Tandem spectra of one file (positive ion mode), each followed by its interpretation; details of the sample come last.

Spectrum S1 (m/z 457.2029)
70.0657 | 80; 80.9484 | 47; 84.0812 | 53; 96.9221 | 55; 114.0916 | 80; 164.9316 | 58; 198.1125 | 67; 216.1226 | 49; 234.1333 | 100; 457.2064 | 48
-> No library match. No confident formula. Fragments with one fitting formula: 114.0916 C6H12NO+, 84.0812 C5H10N+, 70.0657 C4H8N+. Retention time: 24 s.

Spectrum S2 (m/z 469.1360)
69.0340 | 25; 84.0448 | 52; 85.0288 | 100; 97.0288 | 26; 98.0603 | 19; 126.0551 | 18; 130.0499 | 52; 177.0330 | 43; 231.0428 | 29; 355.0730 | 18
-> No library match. No confident formula. Fragments with one fitting formula: 130.0499 C5H8NO3+, 98.0603 C5H8NO+, 97.0288 C5H5O2+, 85.0288 C4H5O2+, 84.0448 C4H6NO+, 69.0340 C4H5O+. Retention time: 32 s.

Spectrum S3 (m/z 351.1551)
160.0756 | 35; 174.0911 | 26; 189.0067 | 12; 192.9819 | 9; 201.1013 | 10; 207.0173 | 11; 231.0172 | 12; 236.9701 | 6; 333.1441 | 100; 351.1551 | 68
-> Best ion formula, uncertain: C17H23N2O6+. Confidence 0.56. Retention time: 47 s.
Fragment ions: 160.0756 C10H10NO+; 174.0911 C11H12NO+; 207.0173 C9H5NO5+•; 333.1441 C17H21N2O5+ loss of H2O; 351.1551 C17H23N2O6+ precursor

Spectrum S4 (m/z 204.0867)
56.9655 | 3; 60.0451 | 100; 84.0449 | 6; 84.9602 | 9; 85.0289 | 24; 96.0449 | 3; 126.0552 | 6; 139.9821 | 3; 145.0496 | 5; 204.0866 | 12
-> Composition C8H14NO5+; not identified further. This scan alone may not settle the call. Confidence 0.97. Retention time: 119 s.
Structure candidates, most likely first: N-Acetyl-glucopyranosylamine, CC(=O)NC1OC(CO)C(O)C(O)C1O as [M+H-H2O]+: 7%; CC1=NC2C(O1)OC(CO)C(O)C2O as [M+H]+: 3%; CC(=O)NC1C2OCC(O2)C(O)C1O as [M+H]+: 3%; none of these: 87%
Fragment ions: 60.0451 C2H6NO+; 84.0449 C4H6NO+; 85.0289 C4H5O2+; 126.0552 C6H8NO2+ loss of C2H6O3; 145.0496 C6H9O4+ loss of C2H5NO; 204.0866 C8H14NO5+ precursor

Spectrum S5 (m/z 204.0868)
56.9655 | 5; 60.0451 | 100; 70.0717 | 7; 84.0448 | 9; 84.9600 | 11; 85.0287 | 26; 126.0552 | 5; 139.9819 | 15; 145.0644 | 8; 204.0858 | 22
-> Best ion formula, uncertain: C8H14NO5+. This spectrum alone may not be enough to confirm it. Confidence 0.84. Retention time: 166 s.
Fragment ions: 60.0451 C2H6NO+; 84.0448 C4H6NO+; 85.0287 C4H5O2+; 126.0552 C6H8NO2+ loss of C2H6O3; 204.0858 C8H14NO5+ precursor

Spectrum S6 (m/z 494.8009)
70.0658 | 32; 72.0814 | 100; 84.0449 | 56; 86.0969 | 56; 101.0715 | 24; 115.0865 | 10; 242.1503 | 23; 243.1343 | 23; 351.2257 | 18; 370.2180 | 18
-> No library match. No confident formula. Fragments with one fitting formula: 115.0865 C5H11N2O+, 101.0715 C4H9N2O+, 86.0969 C5H12N+, 84.0449 C4H6NO+, 72.0814 C4H10N+, 70.0658 C4H8N+. Retention time: 239 s.

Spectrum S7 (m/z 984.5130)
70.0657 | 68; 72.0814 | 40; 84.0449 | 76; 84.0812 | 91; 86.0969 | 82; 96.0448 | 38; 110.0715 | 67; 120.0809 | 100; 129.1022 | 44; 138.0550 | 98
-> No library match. No confident formula. Fragments with one fitting formula: 120.0809 C8H10N+, 110.0715 C5H8N3+, 96.0448 C5H6NO+, 86.0969 C5H12N+, 84.0812 C5H10N+, 84.0449 C4H6NO+, 72.0814 C4H10N+, 70.0657 C4H8N+. Retention time: 308 s.

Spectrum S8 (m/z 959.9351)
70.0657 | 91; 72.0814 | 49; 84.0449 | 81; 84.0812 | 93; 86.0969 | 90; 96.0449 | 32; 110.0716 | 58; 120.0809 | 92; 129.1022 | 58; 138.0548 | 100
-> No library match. No confident formula. Fragments with one fitting formula: 120.0809 C8H10N+, 110.0716 C5H8N3+, 96.0449 C5H6NO+, 86.0969 C5H12N+, 84.0812 C5H10N+, 84.0449 C4H6NO+, 72.0814 C4H10N+, 70.0657 C4H8N+. Retention time: 311 s.

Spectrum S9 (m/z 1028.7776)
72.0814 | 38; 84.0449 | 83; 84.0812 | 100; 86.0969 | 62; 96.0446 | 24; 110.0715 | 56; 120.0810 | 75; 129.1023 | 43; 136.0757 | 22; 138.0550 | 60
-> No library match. No confident formula. Fragments with one fitting formula: 120.0810 C8H10N+, 110.0715 C5H8N3+, 96.0446 C5H6NO+, 86.0969 C5H12N+, 84.0812 C5H10N+, 84.0449 C4H6NO+, 72.0814 C4H10N+. Retention time: 313 s.

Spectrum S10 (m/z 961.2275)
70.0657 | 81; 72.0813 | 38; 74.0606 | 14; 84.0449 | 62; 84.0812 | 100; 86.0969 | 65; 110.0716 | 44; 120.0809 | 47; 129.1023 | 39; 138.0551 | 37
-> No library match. No confident formula. Fragments with one fitting formula: 120.0809 C8H10N+, 110.0716 C5H8N3+, 86.0969 C5H12N+, 84.0812 C5H10N+, 84.0449 C4H6NO+, 74.0606 C3H8NO+, 72.0813 C4H10N+, 70.0657 C4H8N+. Retention time: 315 s.

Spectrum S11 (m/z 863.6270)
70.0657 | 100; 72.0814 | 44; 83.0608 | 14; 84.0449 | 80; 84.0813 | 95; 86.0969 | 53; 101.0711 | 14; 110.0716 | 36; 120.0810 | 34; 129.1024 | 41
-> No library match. No confident formula. Fragments with one fitting formula: 120.0810 C8H10N+, 110.0716 C5H8N3+, 101.0711 C4H9N2O+, 86.0969 C5H12N+, 84.0813 C5H10N+, 84.0449 C4H6NO+, 83.0608 C4H7N2+, 72.0814 C4H10N+, 70.0657 C4H8N+. Retention time: 317 s.

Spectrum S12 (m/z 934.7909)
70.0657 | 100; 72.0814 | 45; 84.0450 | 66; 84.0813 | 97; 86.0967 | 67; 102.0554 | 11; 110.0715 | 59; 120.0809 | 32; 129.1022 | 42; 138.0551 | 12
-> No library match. No confident formula. Fragments with one fitting formula: 120.0809 C8H10N+, 110.0715 C5H8N3+, 102.0554 C4H8NO2+, 86.0967 C5H12N+, 84.0813 C5H10N+, 84.0450 C4H6NO+, 72.0814 C4H10N+, 70.0657 C4H8N+. Retention time: 325 s.

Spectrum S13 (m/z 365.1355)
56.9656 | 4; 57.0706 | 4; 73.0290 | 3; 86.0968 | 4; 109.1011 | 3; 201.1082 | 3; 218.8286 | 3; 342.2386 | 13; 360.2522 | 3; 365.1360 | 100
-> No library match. No confident formula. Fragments with one fitting formula: 109.1011 C8H13+, 86.0968 C5H12N+, 73.0290 C3H5O2+, 57.0706 C4H9+. Retention time: 425 s.

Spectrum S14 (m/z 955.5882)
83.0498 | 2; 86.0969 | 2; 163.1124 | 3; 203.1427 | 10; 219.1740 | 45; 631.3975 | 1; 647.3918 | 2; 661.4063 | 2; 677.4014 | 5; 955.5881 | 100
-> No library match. No confident formula. Fragments with one fitting formula: 163.1124 C11H15O+, 83.0498 C5H7O+. Retention time: 573 s.

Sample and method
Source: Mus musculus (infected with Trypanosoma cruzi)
MS platform: Q Exactive
Preparation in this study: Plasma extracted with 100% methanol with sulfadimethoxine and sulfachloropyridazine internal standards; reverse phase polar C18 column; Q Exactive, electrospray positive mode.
Sample metadata: material: blood plasma; method: polar C18, positive mode, Q Exactive; latitude and longitude as deposited: 35.19 N, 97.44 W; health: chronic Chagas disease; extract: methanol (100%); treatment: carnitine
Dataset: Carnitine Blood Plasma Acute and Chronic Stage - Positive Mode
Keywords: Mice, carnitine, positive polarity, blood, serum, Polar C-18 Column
